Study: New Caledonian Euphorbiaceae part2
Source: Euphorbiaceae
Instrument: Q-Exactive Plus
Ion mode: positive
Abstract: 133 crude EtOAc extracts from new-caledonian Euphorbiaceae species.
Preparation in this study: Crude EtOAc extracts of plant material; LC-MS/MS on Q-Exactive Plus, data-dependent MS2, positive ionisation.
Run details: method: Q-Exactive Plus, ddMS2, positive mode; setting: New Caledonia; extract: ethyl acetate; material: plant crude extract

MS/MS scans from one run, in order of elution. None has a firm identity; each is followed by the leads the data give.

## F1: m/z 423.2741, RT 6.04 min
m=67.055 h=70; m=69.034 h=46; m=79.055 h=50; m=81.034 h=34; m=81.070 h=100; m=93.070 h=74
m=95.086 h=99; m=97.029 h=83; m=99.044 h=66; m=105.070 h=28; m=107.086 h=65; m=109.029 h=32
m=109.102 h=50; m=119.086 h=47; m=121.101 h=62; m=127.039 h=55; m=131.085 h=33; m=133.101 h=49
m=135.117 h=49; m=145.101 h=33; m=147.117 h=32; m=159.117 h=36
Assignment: Small ions: 97.029 C5H5O2+, 95.086 C7H11+, 81.070 C6H9+.

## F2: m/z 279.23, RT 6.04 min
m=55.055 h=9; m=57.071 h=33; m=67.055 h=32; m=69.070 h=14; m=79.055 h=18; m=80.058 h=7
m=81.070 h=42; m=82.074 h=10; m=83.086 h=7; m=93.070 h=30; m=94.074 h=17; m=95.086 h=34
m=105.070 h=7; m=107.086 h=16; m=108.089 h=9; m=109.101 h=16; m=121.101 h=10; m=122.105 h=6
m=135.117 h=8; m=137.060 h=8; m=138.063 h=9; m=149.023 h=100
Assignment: Small ions: 79.055 C6H7+, 67.055 C5H7+, 57.071 C4H9+.

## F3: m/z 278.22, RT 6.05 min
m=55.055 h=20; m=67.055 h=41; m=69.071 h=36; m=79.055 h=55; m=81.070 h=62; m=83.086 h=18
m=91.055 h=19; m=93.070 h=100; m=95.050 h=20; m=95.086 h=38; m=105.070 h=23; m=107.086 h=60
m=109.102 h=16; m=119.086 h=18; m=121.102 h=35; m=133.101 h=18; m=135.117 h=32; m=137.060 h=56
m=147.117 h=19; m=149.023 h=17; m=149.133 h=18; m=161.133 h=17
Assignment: Best ion formula, uncertain: C18H29O2+. The selected precursor is its M+1 isotope peak.

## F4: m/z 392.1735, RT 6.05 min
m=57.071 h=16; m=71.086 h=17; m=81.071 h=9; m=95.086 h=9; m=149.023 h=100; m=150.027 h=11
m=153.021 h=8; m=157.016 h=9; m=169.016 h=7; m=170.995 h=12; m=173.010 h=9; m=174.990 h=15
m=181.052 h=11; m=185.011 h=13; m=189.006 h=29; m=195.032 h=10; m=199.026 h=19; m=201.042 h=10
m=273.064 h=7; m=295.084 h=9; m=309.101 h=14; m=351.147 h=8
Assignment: Likely metal adduct ion. This scan alone may not settle the call.

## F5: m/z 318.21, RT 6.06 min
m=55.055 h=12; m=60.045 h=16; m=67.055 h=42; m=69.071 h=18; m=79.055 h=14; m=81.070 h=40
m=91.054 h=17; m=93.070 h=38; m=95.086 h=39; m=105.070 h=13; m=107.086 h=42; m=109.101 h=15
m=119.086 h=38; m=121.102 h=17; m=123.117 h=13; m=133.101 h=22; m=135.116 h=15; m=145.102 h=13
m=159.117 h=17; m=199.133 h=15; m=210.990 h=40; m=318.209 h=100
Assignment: Small ions: 107.086 C8H11+, 81.070 C6H9+, 67.055 C5H7+.

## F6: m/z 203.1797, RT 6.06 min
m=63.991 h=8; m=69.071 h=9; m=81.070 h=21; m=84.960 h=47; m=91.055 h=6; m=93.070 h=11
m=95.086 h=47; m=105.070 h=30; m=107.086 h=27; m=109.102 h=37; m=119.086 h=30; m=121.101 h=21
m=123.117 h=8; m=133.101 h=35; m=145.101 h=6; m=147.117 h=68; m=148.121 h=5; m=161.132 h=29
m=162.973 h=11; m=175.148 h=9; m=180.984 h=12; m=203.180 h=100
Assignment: Small ions: 109.102 C8H13+, 105.070 C8H9+, 95.086 C7H11+.

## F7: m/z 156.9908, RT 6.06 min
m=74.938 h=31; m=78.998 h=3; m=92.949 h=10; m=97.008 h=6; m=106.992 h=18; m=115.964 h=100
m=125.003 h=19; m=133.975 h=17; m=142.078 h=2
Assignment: Likely inorganic or metal-containing ion. This scan alone may not settle the call.

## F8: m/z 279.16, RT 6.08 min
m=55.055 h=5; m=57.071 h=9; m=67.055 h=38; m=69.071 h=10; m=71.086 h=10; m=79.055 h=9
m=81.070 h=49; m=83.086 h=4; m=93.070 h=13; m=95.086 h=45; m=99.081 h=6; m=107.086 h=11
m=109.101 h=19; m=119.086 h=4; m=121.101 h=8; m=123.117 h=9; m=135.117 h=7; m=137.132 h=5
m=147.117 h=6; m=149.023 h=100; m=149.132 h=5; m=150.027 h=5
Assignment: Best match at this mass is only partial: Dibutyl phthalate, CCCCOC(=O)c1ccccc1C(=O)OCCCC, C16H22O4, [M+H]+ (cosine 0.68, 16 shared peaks). Small ions: 95.086 C7H11+, 81.070 C6H9+, 67.055 C5H7+.
